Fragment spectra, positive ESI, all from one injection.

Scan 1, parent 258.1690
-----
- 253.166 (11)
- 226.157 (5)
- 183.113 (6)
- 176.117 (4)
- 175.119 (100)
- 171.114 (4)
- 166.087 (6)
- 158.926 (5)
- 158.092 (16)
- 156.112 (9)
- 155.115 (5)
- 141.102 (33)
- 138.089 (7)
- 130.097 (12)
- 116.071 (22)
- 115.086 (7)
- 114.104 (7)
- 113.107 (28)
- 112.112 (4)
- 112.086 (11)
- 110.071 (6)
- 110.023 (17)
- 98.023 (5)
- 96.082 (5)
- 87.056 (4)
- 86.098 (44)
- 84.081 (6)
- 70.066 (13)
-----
Best ion formula, uncertain: C13H24NO4+. This spectrum alone may not be enough to confirm it. Much of the strong signal is not assigned to this ion. Retention 3.0 min.

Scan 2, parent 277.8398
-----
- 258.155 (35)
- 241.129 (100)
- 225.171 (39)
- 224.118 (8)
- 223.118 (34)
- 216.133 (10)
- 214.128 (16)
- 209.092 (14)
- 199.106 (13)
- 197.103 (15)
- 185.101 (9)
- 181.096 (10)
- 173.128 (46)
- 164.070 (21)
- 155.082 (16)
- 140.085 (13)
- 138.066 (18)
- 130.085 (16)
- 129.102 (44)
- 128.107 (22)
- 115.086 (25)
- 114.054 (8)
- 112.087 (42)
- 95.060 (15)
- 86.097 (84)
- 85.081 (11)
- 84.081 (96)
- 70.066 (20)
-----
No formula scored well. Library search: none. Retention 2.9 min.

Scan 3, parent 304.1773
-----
- 304.177 (20) <precursor>
- 287.147 (8)
- 246.131 (21)
- 245.128 (100) <C14H17N2O2+ (loss of CH5N3)>
- 218.137 (6)
- 217.133 (58) <C13H17N2O+ (loss of C2H5N3O)>
- 203.088 (4)
- 200.108 (12) <C13H14NO+>
- 175.085 (5)
- 172.109 (11)
- 156.951 (4)
- 150.095 (5)
- 120.081 (32) <C8H10N+>
- 110.070 (4) <C5H8N3+>
- 98.060 (22) <C5H8NO+>
-----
Likely N=C(N)NCCCC1NC(=O)C(Cc2ccccc2)NC1=O or a close isomer (C15H21N5O2, [M+H]+). Retention 1.3 min.
Candidates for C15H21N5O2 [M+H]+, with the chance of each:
- N=C(N)NCCCC1NC(=O)C(Cc2ccccc2)NC1=O (0.74)
- not listed (0.26)

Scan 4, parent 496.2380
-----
- 496.238 (100) <precursor>
- 480.215 (14)
- 479.209 (55)
- 478.232 (5)
- 468.202 (8)
- 462.190 (11)
- 408.231 (5)
- 407.227 (41)
- 391.202 (5)
- 390.203 (7)
- 383.195 (5)
- 382.199 (22)
- 381.206 (9)
- 367.197 (9) <C17H27N4O5+>
- 364.184 (9) <C16H27N3NaO5+>
- 350.167 (15) <C12H24N5O7+>
- 337.189 (7)
- 336.188 (30)
- 278.184 (16) <C13H25N3NaO2+>
- 269.115 (6) <C15H18NaO3+>
- 262.188 (7) <C13H25N3NaO+>
- 251.100 (16) <C10H16N2NaO4+>
- 229.115 (7) <C5H17N4O6+>
- 155.042 (19)
- 124.039 (7) <C6H6NO2+>
-----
C20H35N5NaO8+; most likely C20H35N5O8 as [M+Na]+. No structure assigned. Retention 1.4 min.

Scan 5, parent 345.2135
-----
- 327.141 (4)
- 303.143 (3)
- 256.072 (4)
- 247.146 (4)
- 246.145 (24) <C10H20N3O4+ (loss of C5H9NO)>
- 240.056 (4)
- 230.124 (5)
- 229.117 (28) <C10H17N2O4+>
- 222.043 (5)
- 213.160 (19) <C11H21N2O2+>
- 199.075 (4)
- 188.069 (4)
- 186.165 (10)
- 185.163 (69)
- 179.089 (6)
- 134.064 (5)
- 133.060 (93) <C4H9N2O3+>
- 120.079 (17)
- 116.031 (7)
- 87.102 (4)
- 87.056 (8) <C3H7N2O+>
- 86.096 (100) <C5H12N+>
- 72.081 (35) <C4H10N+>
-----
C15H29N4O5+; most likely C15H28N4O5 as [M+H]+. No structure assigned. Class: Polypeptides. Retention 0.6 min.
Candidates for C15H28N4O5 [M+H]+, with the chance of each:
- Val-Leu-Asn, CC(C)CC(NC(=O)C(N)C(C)C)C(=O)NC(CC(N)=O)C(=O)O (0.21)
- Val-Ile-Asn, CCC(C)C(NC(=O)C(N)C(C)C)C(=O)NC(CC(N)=O)C(=O)O (0.08)
- not listed (0.71)

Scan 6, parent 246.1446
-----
- 212.091 (8)
- 200.135 (3)
- 187.107 (11) <C8H15N2O3+ (loss of C2H5NO)>
- 183.110 (3)
- 167.089 (4)
- 166.086 (61) <C9H12NO2+ (loss of CH8N2O2)>
- 155.117 (8) <C8H15N2O+ (loss of C2H5NO3)>
- 142.105 (6)
- 141.102 (100) <C7H13N2O+>
- 132.101 (3)
- 124.040 (11) <C6H6NO2+>
- 114.110 (4)
- 113.107 (57) <C6H13N2+>
- 111.026 (5)
- 110.023 (55) <C5H4NO2+>
- 98.024 (9) <C4H4NO2+>
- 87.100 (3)
- 87.055 (5) <C3H7N2O+>
- 86.096 (15) <C5H12N+>
- 85.039 (9) <C3H5N2O+>
- 84.081 (7) <C5H10N+>
- 81.034 (3)
- 80.013 (3)
- 70.029 (5) <C3H4NO+>
- 69.070 (5) <C5H9+>
-----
[M+H]+ of C10H19N3O4; a weak lead is Asn-Leu, CC(C)CC(NC(=O)C(N)CC(N)=O)C(=O)O or something close to it. Retention 0.7 min.
Candidates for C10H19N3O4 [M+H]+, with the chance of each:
- Asn-Leu, CC(C)CC(NC(=O)C(N)CC(N)=O)C(=O)O (0.65)
- Asparaginyl-Isoleucine, CCC(C)C(NC(=O)C(N)CC(N)=O)C(=O)O (0.04)
- not listed (0.31)

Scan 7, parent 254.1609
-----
- 254.160 (10) <precursor>
- 237.136 (1)
- 196.116 (10)
- 195.113 (100) <C10H15N2O2+ (loss of CH5N3)>
- 194.129 (5) <C10H16N3O+ (loss of CH4N2O)>
- 168.120 (3)
- 167.118 (26) <C9H15N2O+ (loss of C2H5N3O)>
- 166.133 (1)
- 154.073 (2)
- 125.071 (17) <C6H9N2O+>
- 122.097 (2)
- 98.060 (9) <C5H8NO+>
- 70.065 (2)
-----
[M+H]+ of C11H19N5O2; a weak lead is Verpacamide A, NC(N)=NCCCC1NC(=O)C2CCCN2C1=O or something close to it. Retention 0.4 min.
Candidates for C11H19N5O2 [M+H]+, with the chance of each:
- Verpacamide A, NC(N)=NCCCC1NC(=O)C2CCCN2C1=O (0.59)
- not listed (0.41)

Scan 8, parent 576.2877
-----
- 412.991 (4)
- 297.145 (5) <C14H21N2O5+>
- 287.162 (5)
- 279.135 (4)
- 270.156 (4) <C11H20N5O3+>
- 269.148 (12) <C11H19N5O3+•>
- 251.138 (9)
- 249.125 (5)
- 245.130 (16)
- 244.128 (100) <C10H18N3O4+>
- 227.102 (11) <C10H15N2O4+>
- 221.130 (8)
- 174.077 (6) <C8H8N5+>
- 147.075 (25)
- 135.003 (6) <C2H3N2O5+>
- 130.050 (4) <C5H8NO3+>
- 70.066 (5) <C4H8N+>
-----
C24H42N5O11+; most likely C24H41N5O11 as [M+H]+. No structure assigned. Retention 2.3 min.

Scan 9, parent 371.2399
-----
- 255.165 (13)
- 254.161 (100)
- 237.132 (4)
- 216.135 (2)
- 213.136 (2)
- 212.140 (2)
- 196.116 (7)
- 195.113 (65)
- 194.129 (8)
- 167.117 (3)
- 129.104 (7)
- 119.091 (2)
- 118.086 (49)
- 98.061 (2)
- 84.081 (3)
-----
By mass alone: 118.086 C5H12NO2+. No formula scored well. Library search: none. Retention 0.5 min.

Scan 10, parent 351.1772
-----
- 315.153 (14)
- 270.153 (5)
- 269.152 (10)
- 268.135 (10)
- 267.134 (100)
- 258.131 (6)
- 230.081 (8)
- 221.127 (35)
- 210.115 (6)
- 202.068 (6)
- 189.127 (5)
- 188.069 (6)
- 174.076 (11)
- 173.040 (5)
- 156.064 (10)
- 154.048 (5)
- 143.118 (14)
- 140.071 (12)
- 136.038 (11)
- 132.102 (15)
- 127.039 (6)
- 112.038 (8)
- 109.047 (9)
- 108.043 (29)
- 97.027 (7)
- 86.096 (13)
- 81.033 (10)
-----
By mass alone: 174.076 C7H12NO4+, 143.118 C7H15N2O+, 132.102 C6H14NO2+, 127.039 C6H7O3+, 86.096 C5H12N+. No formula scored well. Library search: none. Retention 0.9 min.

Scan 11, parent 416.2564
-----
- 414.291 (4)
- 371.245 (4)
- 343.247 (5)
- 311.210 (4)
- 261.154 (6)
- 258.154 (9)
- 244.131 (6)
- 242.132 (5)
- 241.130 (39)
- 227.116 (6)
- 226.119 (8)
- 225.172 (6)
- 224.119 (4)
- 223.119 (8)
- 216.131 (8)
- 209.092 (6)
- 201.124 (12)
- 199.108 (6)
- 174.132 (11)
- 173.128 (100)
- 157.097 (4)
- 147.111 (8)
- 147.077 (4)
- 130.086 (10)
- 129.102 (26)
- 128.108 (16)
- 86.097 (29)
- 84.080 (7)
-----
By mass alone: 173.128 C8H17N2O2+, 130.086 C6H12NO2+, 129.102 C6H13N2O+, 86.097 C5H12N+, 84.080 C5H10N+. Often a marker: 86.097 (leucine or isoleucine immonium); isomers are possible. No formula scored well. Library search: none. Retention 2.9 min.

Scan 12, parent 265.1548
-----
- 167.089 (7)
- 166.088 (32)
- 149.059 (11) <C9H9O2+>
- 121.082 (8)
- 120.080 (100) <C8H10N+>
- 116.070 (9) <C5H10NO2+>
- 103.053 (14) <C8H7+>
- 86.095 (5)
- 72.081 (29) <C4H10N+>
-----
Likely Phenylalanylvaline, CC(C)C(NC(=O)C(N)Cc1ccccc1)C(=O)O or a close isomer (C14H20N2O3, [M+H]+). Class: Carboxylic acids and derivatives. This scan alone may not settle the call. Retention 2.9 min.
Candidates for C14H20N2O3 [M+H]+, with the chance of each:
- Phenylalanylvaline, CC(C)C(NC(=O)C(N)Cc1ccccc1)C(=O)O (0.74)
- not listed (0.26)

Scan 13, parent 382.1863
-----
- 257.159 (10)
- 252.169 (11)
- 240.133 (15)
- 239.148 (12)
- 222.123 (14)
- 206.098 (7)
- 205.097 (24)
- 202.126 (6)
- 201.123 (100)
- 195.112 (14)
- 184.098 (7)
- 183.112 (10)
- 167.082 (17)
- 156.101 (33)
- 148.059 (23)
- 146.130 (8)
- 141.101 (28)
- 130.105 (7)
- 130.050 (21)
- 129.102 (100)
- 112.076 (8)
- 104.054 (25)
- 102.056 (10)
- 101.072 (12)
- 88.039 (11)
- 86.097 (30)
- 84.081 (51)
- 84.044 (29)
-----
By mass alone: 167.082 C8H11N2O2+, 130.050 C5H8NO3+, 129.102 C6H13N2O+, 112.076 C6H10NO+, 88.039 C3H6NO2+, 84.081 C5H10N+, 84.044 C4H6NO+. Often a marker: 84.081 (lysine or pipecolate immonium), 84.044 (glutamate or glutamine fragment); isomers are possible. No formula scored well. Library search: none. Retention 3.0 min.

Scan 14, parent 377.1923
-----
- 342.172 (17)
- 341.168 (43)
- 294.153 (9)
- 293.150 (48) <C15H21N2O4+ (loss of CH8O4)>
- 242.100 (14)
- 217.125 (11)
- 216.123 (100) <C10H18NO4+>
- 215.137 (15)
- 199.121 (7)
- 198.114 (33)
- 196.102 (8)
- 180.100 (10)
- 152.105 (6)
- 150.091 (22) <C9H12NO+>
- 135.005 (5)
- 123.080 (6) <C8H11O+>
- 116.068 (18)
- 114.093 (6)
- 70.066 (7) <C4H8N+>
-----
Best ion formula, uncertain: C16H29N2O8+. This spectrum alone may not be enough to confirm it. Retention 0.8 min.

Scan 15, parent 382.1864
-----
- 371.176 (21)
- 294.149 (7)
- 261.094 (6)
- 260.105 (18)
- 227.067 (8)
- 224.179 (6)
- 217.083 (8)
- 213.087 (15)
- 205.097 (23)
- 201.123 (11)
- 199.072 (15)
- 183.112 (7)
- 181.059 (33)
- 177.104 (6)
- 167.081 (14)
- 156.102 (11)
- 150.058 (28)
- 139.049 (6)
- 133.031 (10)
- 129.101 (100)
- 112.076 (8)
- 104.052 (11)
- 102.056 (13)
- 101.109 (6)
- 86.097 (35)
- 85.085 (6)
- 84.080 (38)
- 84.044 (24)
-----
By mass alone: 156.102 C8H14NO2+, 112.076 C6H10NO+, 86.097 C5H12N+, 84.080 C5H10N+, 84.044 C4H6NO+. Often a marker: 86.097 (leucine or isoleucine immonium), 84.080 (lysine or pipecolate immonium), 84.044 (glutamate or glutamine fragment); isomers are possible. No formula scored well. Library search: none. Retention 2.9 min.

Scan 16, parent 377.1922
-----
- 359.185 (9)
- 341.169 (68) <C16H25N2O6+ (loss of 2 H2O)>
- 294.142 (31)
- 293.149 (34) <C15H21N2O4+ (loss of CH8O4)>
- 242.103 (28)
- 226.080 (21)
- 217.126 (13)
- 216.123 (100) <C10H18NO4+>
- 215.138 (8)
- 212.094 (22) <C13H12N2O+•>
- 209.052 (15)
- 199.070 (15) <C8H11N2O4+>
- 198.112 (33) <C10H16NO3+>
- 187.106 (9)
- 183.111 (8)
- 181.061 (22) <C8H9N2O3+>
- 180.102 (8) <C10H14NO2+>
- 166.087 (23)
- 166.051 (8)
- 157.061 (11) <C6H9N2O3+>
- 155.117 (14) <C8H15N2O+>
- 150.092 (16) <C9H12NO+>
- 141.102 (9) <C7H13N2O+>
- 139.051 (12) <C6H7N2O2+>
- 131.001 (7)
- 116.072 (7)
- 102.056 (21) <C4H8NO2+>
- 84.045 (19)
-----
Best ion formula, uncertain: C16H29N2O8+. This scan alone may not settle the call. Retention 1.2 min.

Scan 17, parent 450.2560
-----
- 450.256 (100) <precursor>
- 433.226 (7)
- 432.239 (11)
- 414.236 (12) <C18H32N5O6+ (loss of 2 H2O)>
- 397.218 (10)
- 396.228 (6)
- 367.193 (8)
- 356.185 (6)
- 355.188 (31)
- 349.187 (7) <C17H25N4O4+>
- 338.177 (7)
- 337.175 (15) <C17H25N2O5+>
- 330.215 (14)
- 289.209 (7)
- 288.204 (27)
- 271.177 (13) <C12H23N4O3+>
- 257.163 (11)
- 232.120 (6) <C11H14N5O+>
- 229.154 (6) <C11H21N2O3+>
- 227.138 (38) <C9H17N5O2+•>
- 196.096 (6) <C10H14NO3+>
- 181.134 (10) <C10H17N2O+>
- 176.068 (11)
- 175.120 (10)
- 142.085 (6) <C7H12NO2+>
- 140.083 (10) <C6H10N3O+>
- 129.103 (5)
- 112.079 (7)
-----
Best ion formula, uncertain: C18H36N5O8+. Retention 0.5 min.

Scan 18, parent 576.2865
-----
- 522.255 (5) <C24H36N5O8+ (loss of 3 H2O)>
- 297.141 (11) <C9H21N4O7+>
- 287.157 (12) <C8H23N4O7+>
- 269.150 (15) <C13H21N2O4+>
- 251.137 (7)
- 249.123 (8) <C13H17N2O3+>
- 245.133 (13)
- 244.129 (100) <C10H18N3O4+>
- 227.102 (7) <C10H15N2O4+>
- 221.127 (15)
- 174.077 (6)
- 147.076 (14) <C5H11N2O3+>
- 131.052 (5)
-----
C24H42N5O11+; most likely C24H41N5O11 as [M+H]+. No structure assigned. Retention 2.3 min.

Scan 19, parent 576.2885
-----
- 522.261 (2)
- 492.250 (2)
- 315.152 (2)
- 297.145 (2)
- 287.158 (4)
- 279.133 (4)
- 270.150 (2)
- 269.149 (11) <C13H21N2O4+>
- 262.130 (1)
- 251.140 (6) <C13H19N2O3+>
- 249.121 (2)
- 245.131 (13)
- 244.130 (100) <C10H18N3O4+>
- 227.101 (5)
- 221.131 (4)
- 174.076 (4) <C7H12NO4+>
- 147.076 (15) <C5H11N2O3+>
- 143.118 (2)
- 130.047 (3)
- 129.105 (2)
-----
Best ion formula, uncertain: C24H42N5O11+. Retention 2.4 min.

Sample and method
Source given for the study: food metagenome
Acquired on: maXis
Study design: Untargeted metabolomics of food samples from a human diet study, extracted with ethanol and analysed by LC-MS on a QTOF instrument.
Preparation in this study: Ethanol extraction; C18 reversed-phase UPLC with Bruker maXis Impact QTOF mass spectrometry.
Extract: ethanol
Material: food
Method: C18 RP-UPLC, Bruker maXis Impact QTOF
Dataset: ONR - Human Diet - QTOF
